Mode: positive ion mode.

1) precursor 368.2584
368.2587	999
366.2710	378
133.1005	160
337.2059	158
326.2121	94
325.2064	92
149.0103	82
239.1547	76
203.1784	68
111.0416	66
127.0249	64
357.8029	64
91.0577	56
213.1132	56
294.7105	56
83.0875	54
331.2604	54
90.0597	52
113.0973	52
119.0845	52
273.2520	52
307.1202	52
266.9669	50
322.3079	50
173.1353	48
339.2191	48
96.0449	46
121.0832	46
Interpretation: Mass differences fit C3H6 to 326.2121. By mass alone: 96.0449 C5H6NO+. It comes off at 9.4 min.

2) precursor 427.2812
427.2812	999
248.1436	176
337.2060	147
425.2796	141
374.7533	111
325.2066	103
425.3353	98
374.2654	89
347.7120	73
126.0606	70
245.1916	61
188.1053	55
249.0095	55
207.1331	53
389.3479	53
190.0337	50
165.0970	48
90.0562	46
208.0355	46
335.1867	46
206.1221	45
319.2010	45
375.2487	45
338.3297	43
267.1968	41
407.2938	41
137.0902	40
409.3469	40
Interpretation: Best ion formula, uncertain: C25H40NaO4+. This ion alone may not settle the call. It comes off at 9.4 min.

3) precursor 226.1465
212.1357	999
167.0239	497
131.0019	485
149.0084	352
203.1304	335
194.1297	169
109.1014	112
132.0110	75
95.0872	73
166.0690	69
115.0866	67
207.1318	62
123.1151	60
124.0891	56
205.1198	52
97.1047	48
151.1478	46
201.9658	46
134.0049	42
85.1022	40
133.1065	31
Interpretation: No confident match or formula. It comes off at 9.7 min.

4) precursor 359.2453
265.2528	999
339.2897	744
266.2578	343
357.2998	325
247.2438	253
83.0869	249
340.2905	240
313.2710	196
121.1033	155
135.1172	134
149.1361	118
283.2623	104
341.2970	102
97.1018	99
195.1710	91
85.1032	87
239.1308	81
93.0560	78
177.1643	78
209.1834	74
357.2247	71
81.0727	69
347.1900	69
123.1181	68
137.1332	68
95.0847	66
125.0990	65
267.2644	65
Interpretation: By mass alone: 137.1332 C10H17+, 135.1172 C10H15+, 97.1018 C7H13+. It comes off at 9.7 min.

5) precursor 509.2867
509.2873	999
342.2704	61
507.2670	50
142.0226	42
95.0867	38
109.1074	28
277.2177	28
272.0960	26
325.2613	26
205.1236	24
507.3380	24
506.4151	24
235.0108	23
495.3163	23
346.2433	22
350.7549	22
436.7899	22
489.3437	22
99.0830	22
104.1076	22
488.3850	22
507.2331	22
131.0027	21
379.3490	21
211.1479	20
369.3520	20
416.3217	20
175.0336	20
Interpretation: Best ion formula, uncertain: C29H42NaO6+. A better scan would help confirm this. It comes off at 9.8 min.

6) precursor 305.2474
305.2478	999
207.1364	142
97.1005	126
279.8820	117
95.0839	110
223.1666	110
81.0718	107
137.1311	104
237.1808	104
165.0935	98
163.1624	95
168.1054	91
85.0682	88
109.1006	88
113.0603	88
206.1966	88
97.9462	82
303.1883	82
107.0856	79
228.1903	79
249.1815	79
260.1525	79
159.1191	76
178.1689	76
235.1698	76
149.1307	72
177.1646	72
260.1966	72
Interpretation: Best ion formula, uncertain: C20H33O2+. It comes off at 9.8 min.

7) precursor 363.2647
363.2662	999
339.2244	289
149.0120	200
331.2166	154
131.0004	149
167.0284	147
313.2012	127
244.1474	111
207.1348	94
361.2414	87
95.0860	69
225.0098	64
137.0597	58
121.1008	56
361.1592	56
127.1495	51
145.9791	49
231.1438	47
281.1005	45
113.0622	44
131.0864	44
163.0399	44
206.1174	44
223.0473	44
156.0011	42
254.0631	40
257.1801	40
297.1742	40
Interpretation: By mass alone: 131.0864 C10H11+, 95.0860 C7H11+. It comes off at 9.8 min.

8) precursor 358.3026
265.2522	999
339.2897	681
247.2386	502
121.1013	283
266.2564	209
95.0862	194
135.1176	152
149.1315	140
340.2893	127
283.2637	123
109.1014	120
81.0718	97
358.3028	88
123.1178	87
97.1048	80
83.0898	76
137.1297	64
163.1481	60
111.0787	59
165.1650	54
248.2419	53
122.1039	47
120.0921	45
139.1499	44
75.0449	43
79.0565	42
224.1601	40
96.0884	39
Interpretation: The ion is C21H41O4+. What was isolated is the M+1 isotope of that ion. It comes off at 9.8 min.

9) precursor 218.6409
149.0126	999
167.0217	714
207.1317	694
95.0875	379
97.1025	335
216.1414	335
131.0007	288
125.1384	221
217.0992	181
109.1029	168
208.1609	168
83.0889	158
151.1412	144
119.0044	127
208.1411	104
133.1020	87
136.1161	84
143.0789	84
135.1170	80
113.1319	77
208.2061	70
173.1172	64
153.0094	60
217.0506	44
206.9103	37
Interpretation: Unassigned. It comes off at 9.9 min.

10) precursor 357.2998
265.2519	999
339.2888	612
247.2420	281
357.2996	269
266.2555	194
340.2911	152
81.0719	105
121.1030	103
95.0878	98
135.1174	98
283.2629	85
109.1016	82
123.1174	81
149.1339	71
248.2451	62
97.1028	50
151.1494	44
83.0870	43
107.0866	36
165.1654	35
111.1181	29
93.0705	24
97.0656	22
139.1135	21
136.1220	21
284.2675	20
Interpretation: The ion is C21H41O4+. A better scan would help confirm this. It comes off at 9.9 min.

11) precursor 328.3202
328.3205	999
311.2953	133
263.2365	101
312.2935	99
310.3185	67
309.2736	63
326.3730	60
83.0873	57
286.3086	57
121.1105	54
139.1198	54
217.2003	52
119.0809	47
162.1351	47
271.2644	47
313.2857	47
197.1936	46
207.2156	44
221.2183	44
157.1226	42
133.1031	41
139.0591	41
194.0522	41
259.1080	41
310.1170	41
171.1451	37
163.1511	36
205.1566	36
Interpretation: Best ion formula, uncertain: C20H42NO2+. It comes off at 10.0 min.

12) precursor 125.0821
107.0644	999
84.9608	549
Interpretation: Reads as inorganic or metal-containing ion. A better scan would help confirm this. It comes off at 10.2 min.

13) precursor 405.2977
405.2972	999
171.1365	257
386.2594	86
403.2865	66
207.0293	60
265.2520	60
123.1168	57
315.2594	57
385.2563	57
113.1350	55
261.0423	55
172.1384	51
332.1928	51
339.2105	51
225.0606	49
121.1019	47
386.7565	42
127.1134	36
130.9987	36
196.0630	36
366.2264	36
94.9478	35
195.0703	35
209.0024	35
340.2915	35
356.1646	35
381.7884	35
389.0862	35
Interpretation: Best ion formula, uncertain: C23H42NaO4+. This ion alone may not settle the call. It comes off at 10.2 min.

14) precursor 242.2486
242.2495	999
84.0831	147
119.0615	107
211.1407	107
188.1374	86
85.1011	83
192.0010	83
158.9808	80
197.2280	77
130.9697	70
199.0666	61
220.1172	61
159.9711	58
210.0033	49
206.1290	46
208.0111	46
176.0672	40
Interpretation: Best ion formula, uncertain: C15H32NO+. A better scan would help confirm this. It comes off at 10.3 min.

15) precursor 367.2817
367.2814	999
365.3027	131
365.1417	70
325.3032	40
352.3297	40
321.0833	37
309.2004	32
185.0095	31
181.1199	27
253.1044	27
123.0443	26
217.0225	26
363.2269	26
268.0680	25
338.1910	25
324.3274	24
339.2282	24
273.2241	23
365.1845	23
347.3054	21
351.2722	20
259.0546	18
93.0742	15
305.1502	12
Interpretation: Best ion formula, uncertain: C20H40NaO4+. A better scan would help confirm this. It comes off at 10.4 min.

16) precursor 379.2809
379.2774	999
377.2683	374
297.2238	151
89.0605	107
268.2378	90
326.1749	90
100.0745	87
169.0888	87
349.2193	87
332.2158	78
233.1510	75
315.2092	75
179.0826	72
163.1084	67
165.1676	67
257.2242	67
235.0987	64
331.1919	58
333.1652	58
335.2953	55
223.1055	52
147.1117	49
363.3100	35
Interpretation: By mass alone: 163.1084 C6H15N2O3+, 89.0605 C4H9O2+. Possible markers: 89.0605 (polyethylene glycol unit). It comes off at 10.4 min.

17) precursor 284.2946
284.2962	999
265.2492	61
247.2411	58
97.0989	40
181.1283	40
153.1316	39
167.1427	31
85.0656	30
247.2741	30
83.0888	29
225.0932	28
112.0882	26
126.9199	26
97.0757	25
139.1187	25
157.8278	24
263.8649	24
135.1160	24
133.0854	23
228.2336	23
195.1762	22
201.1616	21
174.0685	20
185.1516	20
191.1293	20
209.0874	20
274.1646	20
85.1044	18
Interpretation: Best ion formula, uncertain: C18H38NO+. It comes off at 10.5 min.

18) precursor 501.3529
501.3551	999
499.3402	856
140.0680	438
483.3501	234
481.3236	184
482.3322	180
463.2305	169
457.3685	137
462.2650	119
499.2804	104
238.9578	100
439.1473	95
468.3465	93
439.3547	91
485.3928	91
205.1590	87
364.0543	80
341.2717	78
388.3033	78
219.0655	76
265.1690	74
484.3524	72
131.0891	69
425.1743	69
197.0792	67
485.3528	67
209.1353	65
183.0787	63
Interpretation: No confident match or formula. It comes off at 10.5 min.

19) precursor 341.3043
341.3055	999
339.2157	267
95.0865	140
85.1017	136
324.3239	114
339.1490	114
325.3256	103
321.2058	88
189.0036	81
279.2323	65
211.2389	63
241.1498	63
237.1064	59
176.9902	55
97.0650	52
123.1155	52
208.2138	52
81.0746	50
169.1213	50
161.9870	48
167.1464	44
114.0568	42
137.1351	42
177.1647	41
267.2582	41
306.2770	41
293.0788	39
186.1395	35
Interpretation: Best ion formula, uncertain: C21H41O3+. It comes off at 10.6 min.

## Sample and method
Source: Mus musculus
MS platform: maXis
Preparation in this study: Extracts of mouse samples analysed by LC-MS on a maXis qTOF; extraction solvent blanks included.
Sample: genotype: wild type; model: STAM
Data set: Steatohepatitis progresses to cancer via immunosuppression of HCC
